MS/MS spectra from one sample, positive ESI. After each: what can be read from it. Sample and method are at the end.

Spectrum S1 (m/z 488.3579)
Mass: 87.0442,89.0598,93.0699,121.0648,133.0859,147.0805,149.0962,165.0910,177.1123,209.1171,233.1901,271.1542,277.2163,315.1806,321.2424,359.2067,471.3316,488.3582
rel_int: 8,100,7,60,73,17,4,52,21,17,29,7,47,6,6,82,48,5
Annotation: [M+NH4]+ of C26H46O7, probably CC(C)(C)CC(C)(C)c1ccc(OCCOCCOCCOCCOCCOCCO)cc1. Class: Benzene and substituted derivatives. Estimated probability 0.78. Retention 10.4 min.
Ranked candidates for C26H46O7 [M+NH4]+: CC(C)(C)CC(C)(C)c1ccc(OCCOCCOCCOCCOCCOCCO)cc1 78%; other 22%
Fragment ions: 87.0442 C4H7O2+; 93.0699 C7H9+; 121.0648 C8H9O+; 147.0805 C10H11O+; 149.0962 C10H13O+; 165.0910 C10H13O2+; 209.1171 C12H17O3+; 233.1901 C16H25O+ (*CCOc1ccc(C(C)(C)CC(C)(C)C)cc1); 271.1542 C14H23O5+; 315.1806 C16H27O6+ loss of C10H23NO; 359.2067 C18H31O7+ (*c1ccc(OCCOCCOCCOCCOCCOCCO)cc1); 471.3316 C26H47O7+ loss of NH3; 488.3582 C26H50NO7+ (precursor)

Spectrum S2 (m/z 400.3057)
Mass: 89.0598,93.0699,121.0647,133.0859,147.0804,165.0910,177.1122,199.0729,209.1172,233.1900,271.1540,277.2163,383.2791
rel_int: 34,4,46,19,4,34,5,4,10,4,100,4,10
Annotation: [M+NH4]+ of C22H38O5, probably Triton X-45(n=4), CC(C)(C)CC(C)(C)c1ccc(OCCOCCOCCOCCO)cc1. Estimated probability 0.79. Retention 10.4 min.
Ranked candidates for C22H38O5 [M+NH4]+: Triton X-45(n=4), CC(C)(C)CC(C)(C)c1ccc(OCCOCCOCCOCCO)cc1 79%; other 21%
Fragment ions: 93.0699 C7H9+; 121.0647 C8H9O+; 147.0804 C10H11O+; 165.0910 C10H13O2+; 209.1172 C12H17O3+ loss of C10H25NO2; 271.1540 C14H23O5+ (*c1ccc(OCCOCCOCCOCCO)cc1); 383.2791 C22H39O5+ loss of NH3

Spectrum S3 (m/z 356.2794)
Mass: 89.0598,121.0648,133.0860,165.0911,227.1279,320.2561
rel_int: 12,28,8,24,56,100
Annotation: Composition C20H38NO4+; not identified further. Estimated probability 0.97. Retention 10.5 min.
Fragment ions: 121.0648 C8H9O+; 165.0911 C10H13O2+ loss of C10H25NO2; 227.1279 C12H19O4+ loss of C8H19N

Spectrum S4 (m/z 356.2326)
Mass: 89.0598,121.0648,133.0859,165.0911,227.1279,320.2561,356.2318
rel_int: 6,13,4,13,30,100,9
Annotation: Mass differences fit HCl to 320.2561. Low-mass fragments fit 121.0648 C8H9O+, 89.0598 C4H9O2+. Retention 10.5 min.

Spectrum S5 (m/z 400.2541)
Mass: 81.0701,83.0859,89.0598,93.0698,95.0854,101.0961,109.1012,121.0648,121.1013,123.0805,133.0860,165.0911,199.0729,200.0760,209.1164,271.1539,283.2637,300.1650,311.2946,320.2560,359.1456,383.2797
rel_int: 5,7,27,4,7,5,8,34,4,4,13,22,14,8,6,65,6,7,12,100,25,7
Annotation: Composition C18H40O7P+; not identified further. What was isolated is the M+1 isotope of that ion. Retention 10.5 min.

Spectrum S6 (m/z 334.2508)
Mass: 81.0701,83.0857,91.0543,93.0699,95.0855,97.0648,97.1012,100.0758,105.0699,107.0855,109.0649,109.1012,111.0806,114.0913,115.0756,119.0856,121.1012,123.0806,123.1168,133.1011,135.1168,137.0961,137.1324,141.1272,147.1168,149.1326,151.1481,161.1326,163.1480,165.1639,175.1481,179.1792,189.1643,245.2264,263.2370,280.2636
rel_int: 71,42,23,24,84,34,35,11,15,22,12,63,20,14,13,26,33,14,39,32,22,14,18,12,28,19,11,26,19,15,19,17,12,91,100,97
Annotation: Low-mass fragments fit 165.1639 C12H21+, 163.1480 C12H19+, 161.1326 C12H17+, 151.1481 C11H19+, 149.1326 C11H17+, 147.1168 C11H15+, 141.1272 C9H17O+, 137.1324 C10H17+, 137.0961 C9H13O+, 135.1168 C10H15+, 133.1011 C10H13+, 123.1168 C9H15+, 121.1012 C9H13+, 119.0856 C9H11+, 115.0756 C6H11O2+, 114.0913 C6H12NO+, 111.0806 C7H11O+, 109.1012 C8H13+, 109.0649 C7H9O+, 107.0855 C8H11+, 105.0699 C8H9+, 100.0758 C5H10NO+, 97.1012 C7H13+, 97.0648 C6H9O+, 95.0855 C7H11+, 93.0699 C7H9+, 91.0543 C7H7+, 83.0857 C6H11+, 81.0701 C6H9+. Possible markers: 91.0543 (benzyl or tropylium). Retention 10.5 min.

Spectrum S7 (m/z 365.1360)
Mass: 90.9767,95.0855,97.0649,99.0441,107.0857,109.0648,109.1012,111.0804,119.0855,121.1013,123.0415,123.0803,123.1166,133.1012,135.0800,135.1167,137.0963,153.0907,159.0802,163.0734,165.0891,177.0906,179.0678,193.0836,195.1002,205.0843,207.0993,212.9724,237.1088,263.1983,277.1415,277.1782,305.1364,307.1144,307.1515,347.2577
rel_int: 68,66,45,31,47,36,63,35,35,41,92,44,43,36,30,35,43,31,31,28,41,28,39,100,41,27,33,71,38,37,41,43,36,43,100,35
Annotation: Low-mass fragments fit 137.0963 C9H13O+, 135.1167 C10H15+, 133.1012 C10H13+, 123.1166 C9H15+, 121.1013 C9H13+, 119.0855 C9H11+, 111.0804 C7H11O+, 109.1012 C8H13+, 109.0648 C7H9O+, 107.0857 C8H11+, 99.0441 C5H7O2+, 97.0649 C6H9O+, 95.0855 C7H11+. Retention 10.5 min.

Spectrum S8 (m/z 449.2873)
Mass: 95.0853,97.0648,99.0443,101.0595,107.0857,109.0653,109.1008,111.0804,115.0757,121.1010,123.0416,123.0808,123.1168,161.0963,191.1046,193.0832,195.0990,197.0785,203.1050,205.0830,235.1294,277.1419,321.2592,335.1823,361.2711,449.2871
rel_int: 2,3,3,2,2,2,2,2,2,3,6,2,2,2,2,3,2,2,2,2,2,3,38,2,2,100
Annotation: Best ion formula, uncertain: C24H42NaO6+. This ion alone may not settle the call. Retention 10.5 min.

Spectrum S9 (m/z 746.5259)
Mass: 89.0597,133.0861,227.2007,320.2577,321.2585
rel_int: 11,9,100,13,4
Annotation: Tentatively CCCCCCCCCCCC(=O)OCCOCCOCCOCCOCCOCCOCCOCCOCCOCCOCCOCCO or a related isomer (C36H72O14, [M+NH4]+). Estimated probability 0.68. Retention 10.5 min.
Ranked candidates for C36H72O14 [M+NH4]+: CCCCCCCCCCCC(=O)OCCOCCOCCOCCOCCOCCOCCOCCOCCOCCOCCOCCO 68%; other 32%
Fragment ions: 89.0597 C4H9O2+; 133.0861 C6H13O3+; 227.2007 C14H27O2+; 320.2577 C20H34NO2+

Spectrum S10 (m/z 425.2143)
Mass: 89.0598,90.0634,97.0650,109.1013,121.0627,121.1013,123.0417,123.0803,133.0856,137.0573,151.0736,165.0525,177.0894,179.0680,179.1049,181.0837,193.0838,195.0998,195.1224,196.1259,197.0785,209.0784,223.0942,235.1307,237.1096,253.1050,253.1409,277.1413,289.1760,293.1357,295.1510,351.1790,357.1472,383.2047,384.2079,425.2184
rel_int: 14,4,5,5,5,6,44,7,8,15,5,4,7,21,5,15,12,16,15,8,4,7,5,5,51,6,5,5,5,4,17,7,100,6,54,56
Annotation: Low-mass fragments fit 133.0856 C6H13O3+, 121.1013 C9H13+, 109.1013 C8H13+, 97.0650 C6H9O+, 89.0598 C4H9O2+. Retention 10.5 min.

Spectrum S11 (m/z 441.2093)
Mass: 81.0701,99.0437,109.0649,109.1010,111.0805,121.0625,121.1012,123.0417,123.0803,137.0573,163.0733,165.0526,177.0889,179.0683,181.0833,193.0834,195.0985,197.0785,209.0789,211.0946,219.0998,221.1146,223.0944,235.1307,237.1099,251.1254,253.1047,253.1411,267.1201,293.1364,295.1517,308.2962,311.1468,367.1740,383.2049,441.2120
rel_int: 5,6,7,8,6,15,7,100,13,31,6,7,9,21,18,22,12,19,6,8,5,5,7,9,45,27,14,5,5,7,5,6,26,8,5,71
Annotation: Ion C20H34NaO9+, likely [M+Na]+ of C20H34O9; structure open. Estimated probability 0.87. Retention 10.6 min.
Fragment ions: 81.0701 C6H9+; 99.0437 C5H7O2+; 109.0649 C7H9O+; 109.1010 C8H13+; 111.0805 C7H11O+; 121.0625 C6H10NaO+; 121.1012 C9H13+; 123.0417 C5H8NaO2+; 137.0573 C6H10NaO2+; 163.0733 C8H12NaO2+; 165.0526 C7H10NaO3+; 177.0889 C9H14NaO2+; 179.0683 C8H12NaO3+; 181.0833 C8H14NaO3+; 193.0834 C9H14NaO3+; 195.0985 C9H16NaO3+; 197.0785 C8H14NaO4+; 209.0789 C9H14NaO4+; 211.0946 C9H16NaO4+; 219.0998 C11H16NaO3+; 221.1146 C11H18NaO3+; 223.0944 C10H16NaO4+; 235.1307 C12H20NaO3+; 237.1099 C11H18NaO4+; 251.1254 C12H20NaO4+ loss of C8H14O5; 253.1047 C11H18NaO5+ loss of C9H16O4; 253.1411 C12H22NaO4+ loss of C8H12O5; 267.1201 C12H20NaO5+ loss of C8H14O4; 293.1364 C14H22NaO5+ loss of C6H12O4; 295.1517 C14H24NaO5+ loss of C6H10O4; 311.1468 C14H24NaO6+ loss of C6H10O3; 367.1740 C17H28NaO7+ loss of C3H6O2; 383.2049 C18H32NaO7+ loss of C2H2O2; 441.2120 C20H34NaO9+ (precursor)

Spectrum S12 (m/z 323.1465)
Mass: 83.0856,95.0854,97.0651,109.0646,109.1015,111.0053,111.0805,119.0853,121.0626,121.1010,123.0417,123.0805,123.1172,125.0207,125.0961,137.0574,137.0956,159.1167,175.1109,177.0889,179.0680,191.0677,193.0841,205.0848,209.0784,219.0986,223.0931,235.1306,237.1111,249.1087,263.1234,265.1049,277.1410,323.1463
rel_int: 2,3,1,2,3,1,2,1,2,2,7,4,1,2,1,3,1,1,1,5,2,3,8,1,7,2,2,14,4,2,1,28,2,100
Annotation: Ion C15H24NaO6+, likely [M+Na]+ of C15H24O6; structure open. Estimated probability 0.87. Retention 10.6 min.
Fragment ions: 83.0856 C6H11+; 95.0854 C7H11+; 97.0651 C6H9O+; 109.0646 C7H9O+; 109.1015 C8H13+; 111.0053 C3H4NaO3+; 111.0805 C7H11O+; 119.0853 C9H11+; 121.0626 C6H10NaO+; 121.1010 C9H13+; 123.0417 C5H8NaO2+; 123.1172 C9H15+; 125.0207 C4H6NaO3+ loss of C11H18O3; 125.0961 C8H13O+ loss of C7H11NaO5; 137.0574 C6H10NaO2+ loss of C9H14O4; 137.0956 C9H13O+ loss of C6H11NaO5; 159.1167 C12H15+ loss of C3H9NaO6; 175.1109 C12H15O+ loss of C3H9NaO5; 177.0889 C9H14NaO2+ loss of C6H10O4; 179.0680 C8H12NaO3+ loss of C7H12O3; 191.0677 C9H12NaO3+ loss of C6H12O3; 193.0841 C9H14NaO3+ loss of C6H10O3; 209.0784 C9H14NaO4+ loss of C6H10O2; 219.0986 C11H16NaO3+ loss of C4H8O3; 235.1306 C12H20NaO3+ loss of C3H4O3; 265.1049 C12H18NaO5+ loss of C3H6O; 277.1410 C14H22NaO4+ loss of CH2O2; 323.1463 C15H24NaO6+ (precursor)

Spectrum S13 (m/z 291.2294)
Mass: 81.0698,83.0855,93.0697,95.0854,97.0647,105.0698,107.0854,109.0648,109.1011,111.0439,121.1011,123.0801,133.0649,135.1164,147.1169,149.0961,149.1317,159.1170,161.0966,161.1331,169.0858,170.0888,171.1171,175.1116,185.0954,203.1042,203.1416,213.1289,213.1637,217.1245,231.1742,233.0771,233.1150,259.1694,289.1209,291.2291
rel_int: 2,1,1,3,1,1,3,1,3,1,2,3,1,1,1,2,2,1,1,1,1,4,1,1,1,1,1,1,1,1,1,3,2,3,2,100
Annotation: Composition C17H32NaO2+; not identified further. This ion alone may not settle the call. Retention 10.6 min.

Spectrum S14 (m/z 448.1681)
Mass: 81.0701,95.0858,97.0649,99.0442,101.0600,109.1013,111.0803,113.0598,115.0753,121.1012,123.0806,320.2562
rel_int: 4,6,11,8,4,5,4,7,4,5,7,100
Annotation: Low-mass fragments fit 121.1012 C9H13+, 113.0598 C6H9O2+, 99.0442 C5H7O2+, 97.0649 C6H9O+, 95.0858 C7H11+. Retention 10.6 min.

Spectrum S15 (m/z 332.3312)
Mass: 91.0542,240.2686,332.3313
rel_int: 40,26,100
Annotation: [M]+ of C23H42N: Benzyl-dimethyl-tetradecylammonium, CCCCCCCCCCCCCC[N+](C)(C)Cc1ccccc1, or an isomer much like it. Estimated probability 0.97. Retention 10.6 min.
Ranked candidates for C23H42N [M]+: Benzyl-dimethyl-tetradecylammonium, CCCCCCCCCCCCCC[N+](C)(C)Cc1ccccc1 97%; other 3%
Fragment ions: 91.0542 C7H7+; 240.2686 C16H34N+ loss of C7H8; 332.3313 C23H42N+ (precursor)

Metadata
Source given for the study: environmental samples
Acquired on: Q Exactive
Preparation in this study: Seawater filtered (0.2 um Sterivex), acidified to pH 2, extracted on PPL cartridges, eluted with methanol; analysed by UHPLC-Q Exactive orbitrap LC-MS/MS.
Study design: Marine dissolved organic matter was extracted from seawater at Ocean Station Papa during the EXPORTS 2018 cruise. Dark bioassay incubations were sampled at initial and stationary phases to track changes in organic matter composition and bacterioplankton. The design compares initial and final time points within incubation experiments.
Extract: PPL solid-phase extraction, methanol eluate
Material: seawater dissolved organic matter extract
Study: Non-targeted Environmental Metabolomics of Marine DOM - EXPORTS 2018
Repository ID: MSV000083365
